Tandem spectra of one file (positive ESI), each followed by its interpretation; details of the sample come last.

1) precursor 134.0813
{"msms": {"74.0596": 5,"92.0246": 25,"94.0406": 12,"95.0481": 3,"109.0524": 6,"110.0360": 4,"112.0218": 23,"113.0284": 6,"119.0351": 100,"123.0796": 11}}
No confident formula. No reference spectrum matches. Retention time: 0.3 min.

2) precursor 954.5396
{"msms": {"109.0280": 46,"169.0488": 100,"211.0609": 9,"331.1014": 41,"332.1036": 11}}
Likely formula C49H76O17 ([M+NH4]+, ion C49H80NO17+). Retention time: 6.6 min.

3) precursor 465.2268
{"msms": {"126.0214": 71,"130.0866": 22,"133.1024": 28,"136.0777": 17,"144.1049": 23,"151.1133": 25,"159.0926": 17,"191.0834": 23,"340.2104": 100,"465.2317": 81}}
By mass alone: 130.0866 C6H12NO2+. No confident formula. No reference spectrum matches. Retention time: 3.1 min.

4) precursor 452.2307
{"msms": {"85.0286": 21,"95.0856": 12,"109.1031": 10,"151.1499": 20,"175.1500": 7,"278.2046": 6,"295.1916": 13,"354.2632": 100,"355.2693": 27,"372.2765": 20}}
Formula candidates: C18H39NNaO8S+, score 0.76. If right, neutral C18H39NO8S, [M+Na]+. Assuming C18H39NNaO8S+: fragment formulas: 354.2632 C18H37NNaO4+, 295.1916 C17H27O4+, 95.0856 C7H11+, 85.0286 C4H5O2+. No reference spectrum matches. Retention time: 4.0 min.

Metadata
Organism or sample type: Acinonyx jubatus
Instrument: maXis
Sample metadata: health: unhealthy (liver necrosis syndrome or other condition); treatment: Special Beef diet; material: feces
Data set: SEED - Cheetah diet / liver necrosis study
Tags: cheetah, liver, diet, food, fecal
Repository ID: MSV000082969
